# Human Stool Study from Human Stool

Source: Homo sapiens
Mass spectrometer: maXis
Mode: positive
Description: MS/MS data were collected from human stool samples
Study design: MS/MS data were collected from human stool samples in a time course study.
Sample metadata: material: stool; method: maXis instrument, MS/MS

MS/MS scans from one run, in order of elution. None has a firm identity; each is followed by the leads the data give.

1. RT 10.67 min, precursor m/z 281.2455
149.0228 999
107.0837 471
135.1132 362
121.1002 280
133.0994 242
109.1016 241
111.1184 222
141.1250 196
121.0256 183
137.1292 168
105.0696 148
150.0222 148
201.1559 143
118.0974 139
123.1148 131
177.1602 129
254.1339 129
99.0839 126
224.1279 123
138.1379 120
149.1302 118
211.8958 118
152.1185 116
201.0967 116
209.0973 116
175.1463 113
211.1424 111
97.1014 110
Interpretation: Ion formula C18H33O2+; adduct and structure open. A better scan would help confirm this. Much of the strong signal is not assigned to this ion.

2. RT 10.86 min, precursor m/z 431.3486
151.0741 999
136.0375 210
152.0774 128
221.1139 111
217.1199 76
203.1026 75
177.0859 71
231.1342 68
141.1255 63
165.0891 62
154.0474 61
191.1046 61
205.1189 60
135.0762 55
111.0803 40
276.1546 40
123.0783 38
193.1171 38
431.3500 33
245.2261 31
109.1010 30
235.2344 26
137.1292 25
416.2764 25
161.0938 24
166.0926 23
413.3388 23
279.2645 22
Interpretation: Ion formula probably C28H47O3+. A better scan would help confirm this. (p = 0.74).
Fragment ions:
m/z 111.0803 C7H11O+
m/z 141.1255 C9H17O+
m/z 151.0741 C9H11O2+
m/z 191.1046 C12H15O2+
m/z 217.1199 C14H17O2+
m/z 431.3500 precursor

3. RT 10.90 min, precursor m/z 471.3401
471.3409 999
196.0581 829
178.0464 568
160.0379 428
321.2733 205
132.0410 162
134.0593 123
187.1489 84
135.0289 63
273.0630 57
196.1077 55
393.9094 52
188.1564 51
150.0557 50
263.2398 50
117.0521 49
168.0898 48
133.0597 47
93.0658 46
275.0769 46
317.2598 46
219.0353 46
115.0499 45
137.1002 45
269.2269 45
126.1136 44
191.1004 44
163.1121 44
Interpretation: Ion formula probably C28H48NaO4+. Another ion of the same compound would help confirm this. Much of the strong signal is not assigned to this ion.

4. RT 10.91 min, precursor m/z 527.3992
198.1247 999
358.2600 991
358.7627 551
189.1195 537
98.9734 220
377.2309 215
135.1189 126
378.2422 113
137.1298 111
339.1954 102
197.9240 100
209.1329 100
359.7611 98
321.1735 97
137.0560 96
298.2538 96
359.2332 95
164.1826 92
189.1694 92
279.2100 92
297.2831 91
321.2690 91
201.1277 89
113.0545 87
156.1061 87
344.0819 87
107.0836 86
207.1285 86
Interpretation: Ion formula probably C29H56N2O4P+. Another ion of the same compound would help confirm this. (p = 0.61).
Fragment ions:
m/z 198.1247 C7H21NO3P+
m/z 201.1277 C14H17O+
m/z 209.1329 C16H17+
m/z 359.2332 C19H36O4P+ (C10H20N2 lost)

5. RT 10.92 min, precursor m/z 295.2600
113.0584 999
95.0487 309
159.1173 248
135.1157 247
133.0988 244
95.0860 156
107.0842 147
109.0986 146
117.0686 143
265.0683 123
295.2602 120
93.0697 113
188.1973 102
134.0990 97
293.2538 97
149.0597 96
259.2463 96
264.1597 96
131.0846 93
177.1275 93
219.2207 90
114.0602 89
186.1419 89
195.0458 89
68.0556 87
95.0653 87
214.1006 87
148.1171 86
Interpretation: Ion formula probably C19H35O2+. A better scan would help confirm this. (p = 0.60).
Fragment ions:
m/z 93.0697 C7H9+
m/z 95.0487 C6H7O+
m/z 95.0860 C7H11+
m/z 107.0842 C8H11+ (C11H24O2 lost)
m/z 113.0584 C6H9O2+ (C13H26 lost)
m/z 117.0686 C9H9+ (C10H26O2 lost)
m/z 131.0846 C10H11+ (C9H24O2 lost)
m/z 135.1157 C10H15+ (C9H20O2 lost)
m/z 159.1173 C12H15+ (C7H20O2 lost)

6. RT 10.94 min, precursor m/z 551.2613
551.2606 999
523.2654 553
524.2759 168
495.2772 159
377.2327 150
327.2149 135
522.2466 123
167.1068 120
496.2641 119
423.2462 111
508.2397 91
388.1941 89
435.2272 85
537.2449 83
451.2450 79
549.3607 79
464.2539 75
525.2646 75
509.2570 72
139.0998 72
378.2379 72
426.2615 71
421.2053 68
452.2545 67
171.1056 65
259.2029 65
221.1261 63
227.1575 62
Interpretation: Mass differences fit CO to 523.2654, C12H20O10 to 227.1575.

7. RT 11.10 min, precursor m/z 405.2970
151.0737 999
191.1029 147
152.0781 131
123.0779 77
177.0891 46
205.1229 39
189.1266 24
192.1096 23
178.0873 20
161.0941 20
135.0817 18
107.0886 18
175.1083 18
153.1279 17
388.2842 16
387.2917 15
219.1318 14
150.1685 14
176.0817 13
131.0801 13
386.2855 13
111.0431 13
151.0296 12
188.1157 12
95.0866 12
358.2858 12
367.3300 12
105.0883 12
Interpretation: Tentatively 11'-Carboxy-gamma-chromanol, Cc1c(O)cc2c(c1C)OC(C)(CCCC(C)CCCC(C)CCC(=O)O)CC2 or a related isomer (C25H40O4, [M+H]+). A better scan would help confirm this. (p = 0.60).
Possible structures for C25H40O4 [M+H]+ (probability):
11'-Carboxy-gamma-chromanol, Cc1c(O)cc2c(c1C)OC(C)(CCCC(C)CCCC(C)CCC(=O)O)CC2, p=60%
not listed, p=40%
Fragment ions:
m/z 151.0737 C9H11O2+
m/z 177.0891 C11H13O2+

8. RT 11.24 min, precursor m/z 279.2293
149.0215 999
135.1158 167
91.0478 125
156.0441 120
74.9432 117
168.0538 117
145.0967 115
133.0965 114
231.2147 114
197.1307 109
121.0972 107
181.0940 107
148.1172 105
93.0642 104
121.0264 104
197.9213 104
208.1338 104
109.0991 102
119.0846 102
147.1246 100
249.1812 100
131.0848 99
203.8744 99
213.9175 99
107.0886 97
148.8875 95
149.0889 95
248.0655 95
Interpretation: Ion formula probably C18H31O2+. A better scan would help confirm this. Much of the strong signal is not assigned to this ion.

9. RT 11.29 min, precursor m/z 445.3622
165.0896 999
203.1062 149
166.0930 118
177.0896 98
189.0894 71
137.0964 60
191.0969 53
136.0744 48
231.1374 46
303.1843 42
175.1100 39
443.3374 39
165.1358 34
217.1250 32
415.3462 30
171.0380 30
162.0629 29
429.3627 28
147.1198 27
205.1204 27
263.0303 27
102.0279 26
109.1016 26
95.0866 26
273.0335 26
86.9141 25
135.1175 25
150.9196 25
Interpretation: Ion formula probably C29H49O3+. Likely class: Prenol lipids. (p = 0.86).
Possible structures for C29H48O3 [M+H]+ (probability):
Cc1c(C)c2c(c(C)c1O)CC(=O)C(C)(CCCC(C)CCCC(C)CCCC(C)C)O2, p=30%
Cc1c(C)c2c(c(C=O)c1O)CCC(C)(CCCC(C)CCCC(C)CCCC(C)C)O2, p=8%
CC(=CCc1c(C)c(O)c(C)c(C)c1O)C(=O)CCC(C)CCCC(C)CCCC(C)C, p=7%
not listed, p=55%
Fragment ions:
m/z 137.0964 C9H13O+
m/z 165.0896 C10H13O2+
m/z 177.0896 C11H13O2+
m/z 189.0894 C12H13O2+
m/z 203.1062 C13H15O2+
m/z 231.1374 C15H19O2+

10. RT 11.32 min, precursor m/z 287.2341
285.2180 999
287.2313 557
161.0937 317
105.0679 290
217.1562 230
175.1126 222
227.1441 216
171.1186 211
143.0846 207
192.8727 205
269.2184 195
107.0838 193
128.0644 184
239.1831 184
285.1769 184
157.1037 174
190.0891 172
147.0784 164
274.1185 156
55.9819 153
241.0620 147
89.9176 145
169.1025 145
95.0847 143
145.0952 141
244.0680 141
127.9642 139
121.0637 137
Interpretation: Formula candidates: C15H31N2O3+ 0.12.

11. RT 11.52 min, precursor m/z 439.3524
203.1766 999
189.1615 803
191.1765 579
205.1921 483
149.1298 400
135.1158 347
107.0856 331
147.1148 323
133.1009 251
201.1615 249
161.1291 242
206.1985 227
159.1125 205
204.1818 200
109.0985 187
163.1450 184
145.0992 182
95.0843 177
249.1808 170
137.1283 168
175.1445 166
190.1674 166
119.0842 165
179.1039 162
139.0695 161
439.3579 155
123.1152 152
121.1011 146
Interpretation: Ion formula C30H47O2+; adduct and structure open. Much of the strong signal is not assigned to this ion.

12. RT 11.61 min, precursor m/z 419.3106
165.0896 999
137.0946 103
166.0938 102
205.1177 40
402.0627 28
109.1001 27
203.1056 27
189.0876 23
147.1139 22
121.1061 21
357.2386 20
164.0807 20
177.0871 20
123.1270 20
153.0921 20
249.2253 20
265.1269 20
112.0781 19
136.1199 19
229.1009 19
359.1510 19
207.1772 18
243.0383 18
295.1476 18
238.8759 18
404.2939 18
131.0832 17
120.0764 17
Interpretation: Formula candidates: C21H43N2O6+ 0.19.

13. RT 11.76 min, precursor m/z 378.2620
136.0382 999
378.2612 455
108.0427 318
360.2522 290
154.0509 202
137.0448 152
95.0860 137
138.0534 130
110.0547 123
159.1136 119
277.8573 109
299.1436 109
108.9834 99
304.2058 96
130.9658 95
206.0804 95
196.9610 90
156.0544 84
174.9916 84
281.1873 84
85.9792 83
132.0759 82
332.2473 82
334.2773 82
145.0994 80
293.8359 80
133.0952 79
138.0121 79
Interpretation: Ion formula probably C22H36NO4+. (p = 0.80).
Fragment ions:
m/z 95.0860 C7H11+
m/z 108.0427 C6H6NO+
m/z 136.0382 C7H6NO2+
m/z 138.0534 C7H8NO2+
m/z 145.0994 C11H13+
m/z 154.0509 C7H8NO3+
m/z 206.0804 C11H12NO3+ (C11H24O lost)
m/z 281.1873 C20H25O+ (C2H11NO3 lost)
m/z 334.2773 C21H36NO2+ (CO2 lost)
m/z 360.2522 C22H34NO3+ (H2O lost)
m/z 378.2612 precursor

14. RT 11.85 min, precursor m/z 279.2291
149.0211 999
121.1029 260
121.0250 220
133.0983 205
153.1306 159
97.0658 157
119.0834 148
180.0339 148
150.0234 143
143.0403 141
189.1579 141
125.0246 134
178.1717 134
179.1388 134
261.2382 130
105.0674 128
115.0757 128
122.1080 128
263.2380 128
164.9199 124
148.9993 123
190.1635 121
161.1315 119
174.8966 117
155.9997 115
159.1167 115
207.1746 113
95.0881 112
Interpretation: No confident match or formula.

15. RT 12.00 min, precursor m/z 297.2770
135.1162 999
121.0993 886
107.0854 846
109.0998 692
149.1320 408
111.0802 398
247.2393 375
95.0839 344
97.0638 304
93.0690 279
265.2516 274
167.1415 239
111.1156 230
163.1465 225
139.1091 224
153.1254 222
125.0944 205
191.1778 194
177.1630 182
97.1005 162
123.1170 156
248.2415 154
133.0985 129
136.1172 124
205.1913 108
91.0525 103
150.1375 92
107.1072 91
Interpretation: A weak lead: FA 18:1 methyl ester, C19H36O2, [M+H]+. (p = 0.56).
Fragment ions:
m/z 91.0525 C7H7+
m/z 93.0690 C7H9+
m/z 95.0839 C7H11+
m/z 97.0638 C6H9O+
m/z 97.1005 C7H13+
m/z 107.0854 C8H11+ (C11H26O2 lost)
m/z 109.0998 C8H13+ (C11H24O2 lost)
m/z 111.0802 C7H11O+ (C12H26O lost)
m/z 111.1156 C8H15+ (C11H22O2 lost)
m/z 121.0993 C9H13+ (C10H24O2 lost)
m/z 123.1170 C9H15+ (C10H22O2 lost)
m/z 125.0944 C8H13O+ (C11H24O lost)
m/z 135.1162 C10H15+ (C9H22O2 lost)
m/z 149.1320 C11H17+ (C8H20O2 lost)
m/z 163.1465 C12H19+ (C7H18O2 lost)
m/z 167.1415 C11H19O+ (C8H18O lost)
m/z 247.2393 C18H31+ (CH6O2 lost)
m/z 265.2516 C18H33O+ (CH4O lost)

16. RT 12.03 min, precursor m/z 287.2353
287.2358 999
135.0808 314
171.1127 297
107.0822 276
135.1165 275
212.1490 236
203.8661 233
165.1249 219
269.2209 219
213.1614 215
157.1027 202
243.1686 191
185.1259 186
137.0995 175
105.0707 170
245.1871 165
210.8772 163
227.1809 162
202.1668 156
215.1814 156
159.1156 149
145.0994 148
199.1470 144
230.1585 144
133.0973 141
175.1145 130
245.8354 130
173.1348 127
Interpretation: Ion formula probably C20H31O+. A better scan would help confirm this. Much of the strong signal is not assigned to this ion.

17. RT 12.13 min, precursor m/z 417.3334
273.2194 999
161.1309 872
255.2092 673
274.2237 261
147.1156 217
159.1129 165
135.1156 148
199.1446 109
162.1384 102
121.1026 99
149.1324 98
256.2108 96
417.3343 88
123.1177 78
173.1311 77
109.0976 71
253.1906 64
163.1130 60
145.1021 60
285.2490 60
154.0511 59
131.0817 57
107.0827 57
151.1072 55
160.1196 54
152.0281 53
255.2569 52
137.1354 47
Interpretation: [M+H]+ of C27H44O3; probably Tigogenin, CC1CCC2(OC1)OC1CC3C4CCC5CC(O)CCC5(C)C4CCC3(C)C1C2C or a near isomer. Likely class: Prenol lipids. (p = 0.89).
Possible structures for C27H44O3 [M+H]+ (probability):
Tigogenin, CC1CCC2(OC1)OC1CC3C4CCC5CC(O)CCC5(C)C4CCC3(C)C1C2C, p=27%
CC1CCC2(OC1)OC1CC3C4CCC5CCC(O)CC5(C)C4CCC3(C)C1C2C, p=9%
CC1=C(CCC(C)CO)OC2CC3C4CCC5CC(O)CCC5(C)C4CCC3(C)C12, p=3%
not listed, p=61%
Fragment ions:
m/z 121.1026 C9H13+
m/z 123.1177 C9H15+
m/z 135.1156 C10H15+
m/z 145.1021 C11H13+
m/z 147.1156 C11H15+
m/z 149.1324 C11H17+
m/z 161.1309 C12H17+
m/z 163.1130 C11H15O+
m/z 173.1311 C13H17+
m/z 255.2092 C19H27+ (C8H18O3 lost)
m/z 273.2194 C19H29O+ (C8H16O2 lost)
m/z 417.3343 precursor

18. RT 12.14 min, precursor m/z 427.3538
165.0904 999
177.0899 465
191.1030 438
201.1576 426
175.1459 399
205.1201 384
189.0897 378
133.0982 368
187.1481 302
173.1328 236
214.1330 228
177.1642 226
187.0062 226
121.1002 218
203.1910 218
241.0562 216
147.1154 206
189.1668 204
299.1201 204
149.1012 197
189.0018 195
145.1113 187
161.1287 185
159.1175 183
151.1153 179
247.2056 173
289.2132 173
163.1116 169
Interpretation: Ion formula probably C29H47O2+. A better scan would help confirm this. Much of the strong signal is not assigned to this ion.

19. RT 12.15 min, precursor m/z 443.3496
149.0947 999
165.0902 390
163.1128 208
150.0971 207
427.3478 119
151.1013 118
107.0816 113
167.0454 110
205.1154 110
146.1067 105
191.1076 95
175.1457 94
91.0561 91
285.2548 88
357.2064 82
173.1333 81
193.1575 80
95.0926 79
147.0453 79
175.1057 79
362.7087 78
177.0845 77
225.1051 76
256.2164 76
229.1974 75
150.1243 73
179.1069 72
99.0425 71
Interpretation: Ion formula C29H47O3+; adduct and structure open. A better scan would help confirm this. (p = 0.95).
Possible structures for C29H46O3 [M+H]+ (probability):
CC(C)=CCCC(C)=CCCC(C)=CCCC(C)(O)CCc1c(C)c(O)c(C)c(C)c1O, p=13%
CC(C)=CCCC(C)=CCCC(C)=CCCC(C)(O)CCc1c(C)c(C)c(O)c(O)c1C, p=4%
not listed, p=83%
Fragment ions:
m/z 91.0561 C7H7+
m/z 99.0425 C5H7O2+
m/z 147.0453 C9H7O2+
m/z 149.0947 C10H13O+
m/z 163.1128 C11H15O+
m/z 165.0902 C10H13O2+
m/z 173.1333 C13H17+
m/z 179.1069 C11H15O2+
m/z 191.1076 C12H15O2+
m/z 193.1575 C13H21O+
m/z 229.1974 C17H25+
m/z 285.2548 C21H33+ (C8H14O3 lost)
